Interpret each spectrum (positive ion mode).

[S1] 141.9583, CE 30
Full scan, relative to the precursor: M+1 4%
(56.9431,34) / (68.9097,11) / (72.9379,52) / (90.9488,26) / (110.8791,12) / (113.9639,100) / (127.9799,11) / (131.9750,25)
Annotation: Likely inorganic or metal-containing ion. Observed at 11.6 min.

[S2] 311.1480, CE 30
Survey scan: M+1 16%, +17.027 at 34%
(55.0551,32) "C4H7+" / (73.0657,100) "C4H9O+" / (83.0868,4) / (111.0809,4) / (123.0802,9) "C8H11O+" / (123.9774,4) / (128.0321,4) / (147.9043,4)
Annotation: Likely formula C16H22O6 ([M+H]+, ion C16H23O6+). Observed at 11.6 min.
Possible structures for C16H22O6 [M+H]+ (probability): Bis(2-ethoxyethyl) phthalate, CCOCCOC(=O)c1ccccc1C(=O)OCCOCC: 0.18; bis(4-hydroxybutyl) benzene-1,2-dicarboxylate, O=C(OCCCCO)c1ccccc1C(=O)OCCCCO: 0.14; not listed: 0.68

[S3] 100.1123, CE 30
(55.0552,92) "C4H7+" / (56.0502,16) "C3H6N+" / (58.0294,31) / (69.0341,15) / (72.0451,17) / (78.0937,6) / (82.0655,13) / (83.0861,100) "C6H11+"
Annotation: Tentatively Cyclohexylamine, NC1CCCCC1 or a related isomer (C6H13N, [M+H]+). Likely class: Organonitrogen compounds. Observed at 11.6 min.
Possible structures for C6H13N [M+H]+ (probability): Cyclohexylamine, NC1CCCCC1: 0.41; not listed: 0.59

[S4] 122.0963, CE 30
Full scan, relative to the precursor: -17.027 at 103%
(72.9437,1) / (79.0555,2) / (80.0503,9) "C5H6N+" / (81.0706,2) "C6H9+" / (94.0655,2) "C6H8N+" / (95.0501,1) / (105.0704,2) "C8H9+" / (122.0967,100) "C8H12N+ precursor"
Annotation: Likely formula C8H11N ([M+H]+, ion C8H12N+). Observed at 11.6 min.

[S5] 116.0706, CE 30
(56.0502,9) "C3H6N+" / (57.0708,18) "C4H9+" / (70.0661,90) "C4H8N+" / (71.0868,9) / (72.0451,23) "C3H6NO+" / (84.0452,28) "C4H6NO+" / (84.9603,100) / (85.0652,7) / (88.0762,39) "C4H10NO+" / (116.0708,44) "C5H10NO2+ precursor"
Annotation: Likely formula C5H9NO2 ([M+H]+, ion C5H10NO2+). Observed at 11.6 min.

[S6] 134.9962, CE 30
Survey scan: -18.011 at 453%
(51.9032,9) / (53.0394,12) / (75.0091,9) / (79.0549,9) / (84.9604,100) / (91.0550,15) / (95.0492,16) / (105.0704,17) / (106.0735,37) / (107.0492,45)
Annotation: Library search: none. Formula: undetermined. Observed at 11.7 min.

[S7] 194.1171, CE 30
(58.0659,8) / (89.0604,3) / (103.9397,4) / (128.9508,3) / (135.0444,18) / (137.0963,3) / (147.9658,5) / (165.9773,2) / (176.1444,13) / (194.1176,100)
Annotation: Likely formula C11H15NO2 ([M+H]+, ion C11H16NO2+). Observed at 11.7 min.

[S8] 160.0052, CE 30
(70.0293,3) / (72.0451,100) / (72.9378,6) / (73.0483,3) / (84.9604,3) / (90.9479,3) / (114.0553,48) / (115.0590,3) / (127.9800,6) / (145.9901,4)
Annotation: Likely inorganic or metal-containing ion. Observed at 11.7 min.

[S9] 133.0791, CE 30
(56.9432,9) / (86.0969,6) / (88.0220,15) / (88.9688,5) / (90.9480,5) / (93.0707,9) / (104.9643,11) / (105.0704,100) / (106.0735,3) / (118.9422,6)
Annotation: Best ion formula, uncertain: C5H13N2S+. Some main peaks are unassigned, so the spectrum may be mixed. Observed at 11.7 min.

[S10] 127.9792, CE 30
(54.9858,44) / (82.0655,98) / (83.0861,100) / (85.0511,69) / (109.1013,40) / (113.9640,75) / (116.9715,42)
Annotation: Probably not a sample metabolite as such: iron adduct ion, FeC3H6NO+. This scan alone may not settle the call. Observed at 11.7 min.

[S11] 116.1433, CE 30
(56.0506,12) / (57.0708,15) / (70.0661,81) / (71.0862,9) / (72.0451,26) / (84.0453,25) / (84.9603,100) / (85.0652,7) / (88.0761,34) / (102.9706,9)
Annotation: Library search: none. Formula: undetermined. Mass differences fit C3H9N to 57.0708. By mass alone: 71.0862 C5H11+. Observed at 11.7 min.

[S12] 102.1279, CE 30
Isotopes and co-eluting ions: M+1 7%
(57.0708,1) "C4H9+" / (58.0659,7) "C3H8N+" / (71.0498,1) / (72.0816,3) "C4H10N+" / (74.0970,15) "C4H12N+" / (85.0295,1) / (87.0681,1) / (102.1284,100) "C6H16N+ precursor"
Annotation: Likely Triethylamine, CCN(CC)CC (C6H15N, [M+H]+). Likely class: Organonitrogen compounds. Observed at 11.7 min.
Possible structures for C6H15N [M+H]+ (probability): Triethylamine, CCN(CC)CC: 0.77; not listed: 0.23

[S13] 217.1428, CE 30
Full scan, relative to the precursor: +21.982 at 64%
(83.0862,14) "C6H11+" / (97.1015,54) "C7H13+" / (107.0859,15) "C8H11+" / (125.0964,100) "C8H13O+" / (130.0325,12) / (135.0798,16) / (153.0918,16) "C9H13O2+" / (157.1223,11) "C9H17O2+" / (173.0809,9) "C8H13O4+" / (203.1280,42) "C10H19O4+"
Annotation: Tentatively Dimethyl azelate, COC(=O)CCCCCCCC(=O)OC or a related isomer (C11H20O4, [M+H]+). Likely class: Fatty Acyls. Observed at 11.7 min.
Possible structures for C11H20O4 [M+H]+ (probability): Dimethyl azelate, COC(=O)CCCCCCCC(=O)OC: 0.40; 10-Methoxy-10-oxodecanoic acid, COC(=O)CCCCCCCCC(=O)O: 0.04; not listed: 0.56

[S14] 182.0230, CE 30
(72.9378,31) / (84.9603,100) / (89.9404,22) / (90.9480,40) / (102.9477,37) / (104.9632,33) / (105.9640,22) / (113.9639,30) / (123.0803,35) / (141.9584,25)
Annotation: Likely inorganic or metal-containing ion. Observed at 11.7 min.

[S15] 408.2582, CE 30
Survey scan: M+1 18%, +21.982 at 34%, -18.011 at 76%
(59.0501,44) "C3H7O+" / (97.0653,51) "C6H9O+" / (99.0442,100) "C5H7O2+" / (101.0602,76) "C5H9O2+" / (113.0601,70) "C6H9O2+" / (115.0763,47) "C6H11O2+" / (123.0802,48) "C8H11O+" / (156.9525,44) / (175.0192,40) / (379.2076,48)
Annotation: Best ion formula, uncertain: C19H38NO8+. Observed at 11.7 min.
Possible structures for C19H34O8 [M+NH4]+ (probability): C=C(C)C(=O)OCCOC(CC(CC)OCCO)OCCCCCC(=O)O: 0.12; not listed: 0.88

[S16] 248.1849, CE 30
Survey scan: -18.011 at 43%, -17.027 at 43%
(58.0659,100) "C3H8N+" / (95.0862,65) "C7H11+" / (109.1013,36) "C8H13+" / (111.0442,45) "C6H7O2+" / (141.0912,32) / (149.1335,43) "C11H17+" / (161.0965,56) / (180.1907,33) / (193.1236,36) / (204.1371,51)
Annotation: Likely formula C12H25NO4 ([M+H]+, ion C12H26NO4+). Observed at 11.7 min.
Possible structures for C12H22O4 [M+NH4]+ (probability): Dodecanedioic acid, O=C(O)CCCCCCCCCCC(=O)O: 0.18; not listed: 0.82

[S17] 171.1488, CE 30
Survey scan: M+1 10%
(55.0551,1) / (69.0706,2) / (72.0451,19) "C3H6NO+" / (83.0860,4) "C6H11+" / (89.0715,42) "C3H9N2O+" / (92.0502,1) / (93.0574,1) / (95.0861,1) / (111.0807,1) / (171.1492,100) "C9H19N2O+ precursor"
Annotation: [M+H]+ of C9H18N2O; best candidate, uncertain: 3-Cyclohexyl-1,1-dimethylurea, CN(C)C(=O)NC1CCCCC1. Observed at 11.7 min.
Possible structures for C9H18N2O [M+H]+ (probability): 3-Cyclohexyl-1,1-dimethylurea, CN(C)C(=O)NC1CCCCC1: 0.66; not listed: 0.34

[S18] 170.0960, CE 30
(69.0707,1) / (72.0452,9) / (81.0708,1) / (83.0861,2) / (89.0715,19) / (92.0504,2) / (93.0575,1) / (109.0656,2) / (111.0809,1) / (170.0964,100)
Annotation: Composition C12H12N+; not identified further. Observed at 11.8 min.

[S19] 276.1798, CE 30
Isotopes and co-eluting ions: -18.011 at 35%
(57.0708,100) "C4H9+" / (71.0862,83) "C5H11+" / (92.0018,47) / (115.0751,78) "C6H11O2+" / (123.0802,60) "C8H11O+" / (171.1024,59) "C9H15O3+" / (191.1056,53) / (221.1545,57) / (227.1277,66) "C12H19O4+" / (235.1691,74)
Annotation: Best ion formula, uncertain: C13H26NO5+. Observed at 11.8 min.

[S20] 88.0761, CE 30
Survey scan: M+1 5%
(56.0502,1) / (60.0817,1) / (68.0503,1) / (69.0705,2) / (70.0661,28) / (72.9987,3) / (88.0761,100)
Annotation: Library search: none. Formula: undetermined. Mass differences fit H2O to 70.0661. Observed at 11.8 min.

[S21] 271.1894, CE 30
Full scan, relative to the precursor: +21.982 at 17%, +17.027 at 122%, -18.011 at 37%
(57.0708,19) "C4H9+" / (83.0861,19) "C6H11+" / (95.0862,26) "C7H11+" / (107.0858,18) "C8H11+" / (109.1011,48) "C8H13+" / (115.0763,17) "C6H11O2+" / (123.0802,20) "C8H11O+" / (149.1333,100) "C11H17+" / (189.1636,34) "C14H21+" / (217.1575,22)
Annotation: Likely formula C15H26O4 ([M+H]+, ion C15H27O4+). Observed at 11.8 min.

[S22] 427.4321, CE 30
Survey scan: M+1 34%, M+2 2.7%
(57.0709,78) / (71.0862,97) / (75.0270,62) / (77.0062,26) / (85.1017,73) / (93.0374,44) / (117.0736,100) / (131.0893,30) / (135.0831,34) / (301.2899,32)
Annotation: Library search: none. Formula: undetermined. By mass alone: 85.1017 C6H13+, 71.0862 C5H11+. Observed at 11.8 min.

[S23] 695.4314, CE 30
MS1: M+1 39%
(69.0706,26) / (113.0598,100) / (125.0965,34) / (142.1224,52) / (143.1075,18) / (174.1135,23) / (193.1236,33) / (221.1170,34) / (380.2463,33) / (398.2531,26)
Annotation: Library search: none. Formula: undetermined. By mass alone: 174.1135 C8H16NO3+, 143.1075 C8H15O2+, 125.0965 C8H13O+, 113.0598 C6H9O2+, 69.0706 C5H9+. Observed at 11.8 min.

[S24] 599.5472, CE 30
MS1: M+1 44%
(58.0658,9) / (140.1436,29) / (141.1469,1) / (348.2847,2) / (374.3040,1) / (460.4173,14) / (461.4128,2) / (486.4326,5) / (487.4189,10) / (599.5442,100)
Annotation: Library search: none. Formula: undetermined. By mass alone: 140.1436 C9H18N+, 58.0658 C3H8N+. Observed at 11.8 min.

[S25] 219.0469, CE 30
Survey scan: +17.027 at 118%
(53.0394,21) "C4H5+" / (69.0706,5) / (73.0656,7) / (95.0492,14) "C6H7O+" / (105.0449,14) / (137.1068,16) / (141.0006,100) "C6H5O2S+ (piece *S(=O)(=O)c1ccccc1)" / (149.0593,6) "C9H9O2+" / (159.1174,6) / (219.0482,79) "C12H11O2S+ precursor"
Annotation: Likely Diphenylsulfone, O=S(=O)(c1ccccc1)c1ccccc1 (C12H10O2S, [M+H]+). Observed at 11.8 min.
Possible structures for C12H10O2S [M+H]+ (probability): Diphenylsulfone, O=S(=O)(c1ccccc1)c1ccccc1: 0.90; not listed: 0.10

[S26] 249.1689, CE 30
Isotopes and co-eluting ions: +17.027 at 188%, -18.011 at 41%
(57.0708,3) / (58.0660,26) / (71.0862,3) / (81.0706,2) / (123.0802,4) / (140.1439,9) / (143.1075,100) "C8H15O2+ (piece *CCOC(=O)CCCCC)" / (144.1097,4) / (161.0964,8) "C11H13O+" / (204.1371,4)
Annotation: Likely 2-[2-(2-hydroxyethoxy)ethoxy]ethyl hexanoate, CCCCCC(=O)OCCOCCOCCO (C12H24O5, [M+H]+). Observed at 11.8 min.
Possible structures for C12H24O5 [M+H]+ (probability): 2-[2-(2-hydroxyethoxy)ethoxy]ethyl hexanoate, CCCCCC(=O)OCCOCCOCCO: 0.72; not listed: 0.28

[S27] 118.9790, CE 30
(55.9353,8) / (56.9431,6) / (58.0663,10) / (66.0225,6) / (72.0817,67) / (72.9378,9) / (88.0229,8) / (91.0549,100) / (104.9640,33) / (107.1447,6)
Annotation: Likely inorganic or metal-containing ion. This scan alone may not settle the call. Observed at 11.8 min.

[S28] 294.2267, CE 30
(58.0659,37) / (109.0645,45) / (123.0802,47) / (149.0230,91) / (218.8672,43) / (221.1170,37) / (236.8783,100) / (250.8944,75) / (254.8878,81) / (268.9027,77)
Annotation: Likely inorganic or metal-containing ion. This scan alone may not settle the call. Observed at 11.8 min.

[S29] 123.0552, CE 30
(79.0549,1) / (80.0501,9) "C5H6N+" / (81.0706,3) / (90.9036,2) / (95.0853,2) / (96.0449,3) "C5H6NO+" / (123.0556,100) "C6H7N2O+ precursor"
Annotation: Likely Nicotinamide, NC(=O)c1cccnc1 (C6H6N2O, [M+H]+). Likely class: Pyridines and derivatives. Observed at 11.9 min.
Possible structures for C6H6N2O [M+H]+ (probability): Nicotinamide, NC(=O)c1cccnc1: 0.88; Isonicotinamide, NC(=O)c1ccncc1: 0.06; not listed: 0.06

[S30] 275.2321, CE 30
(57.0708,7) "C4H9+" / (71.0862,8) "C5H11+" / (95.0862,6) "C7H11+" / (147.0296,3) / (149.1318,4) / (166.1600,4) "C11H20N+" / (167.1066,3) / (212.1642,100) "C12H22NO2+" / (213.1675,5)
Annotation: Likely formula C14H27NO3 ([M+NH4]+, ion C14H31N2O3+). Observed at 11.9 min.
Possible structures for C14H27NO3 [M+NH4]+ (probability): 12-(dimethylamino)-12-oxododecanoic acid, CN(C)C(=O)CCCCCCCCCCC(=O)O: 0.25; 12-(ethylamino)-12-oxododecanoic acid, CCNC(=O)CCCCCCCCCCC(=O)O: 0.21; N-Lauroylglycine, CCCCCCCCCCCC(=O)NCC(=O)O: 0.03; not listed: 0.51

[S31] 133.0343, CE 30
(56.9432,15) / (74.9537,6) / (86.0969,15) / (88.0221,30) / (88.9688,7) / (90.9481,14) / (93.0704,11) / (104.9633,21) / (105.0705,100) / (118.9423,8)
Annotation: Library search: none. Formula: undetermined. Observed at 11.9 min.

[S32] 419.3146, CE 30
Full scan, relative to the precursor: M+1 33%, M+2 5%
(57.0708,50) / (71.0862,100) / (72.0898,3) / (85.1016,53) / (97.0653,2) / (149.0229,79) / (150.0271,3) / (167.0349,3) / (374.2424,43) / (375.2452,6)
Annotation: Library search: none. Formula: undetermined. By mass alone: 85.1016 C6H13+, 71.0862 C5H11+. Observed at 11.9 min.

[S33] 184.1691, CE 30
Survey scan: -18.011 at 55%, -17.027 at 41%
(69.0707,42) "C5H9+" / (81.0707,33) "C6H9+" / (83.0862,44) "C6H11+" / (97.0652,31) "C6H9O+" / (114.9569,52) / (117.9797,40) / (123.1164,46) "C9H15+" / (149.1318,71) / (167.1434,55) "C11H19O+" / (184.1688,100) "C11H22NO+ precursor"
Annotation: Likely formula C11H21NO ([M+H]+, ion C11H22NO+). Observed at 11.9 min.

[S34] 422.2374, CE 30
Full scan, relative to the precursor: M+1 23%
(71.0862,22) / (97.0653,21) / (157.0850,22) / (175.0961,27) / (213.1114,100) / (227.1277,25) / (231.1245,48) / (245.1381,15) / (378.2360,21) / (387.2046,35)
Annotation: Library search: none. Formula: undetermined. By mass alone: 97.0653 C6H9O+, 71.0862 C5H11+. Observed at 11.9 min.

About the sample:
Source: Homo sapiens
Mass spectrometer: Agilent 6545 QTOF
Sample: genotype: control (empty vector); strain: MDA-MB-231; extract: 80% methanol; material: breast cancer cells; chromatography: Reversed phase; Agilent InfityLab Poroshell 120 SB-C18 (100 x 2.1mm, 2.7um)
Study: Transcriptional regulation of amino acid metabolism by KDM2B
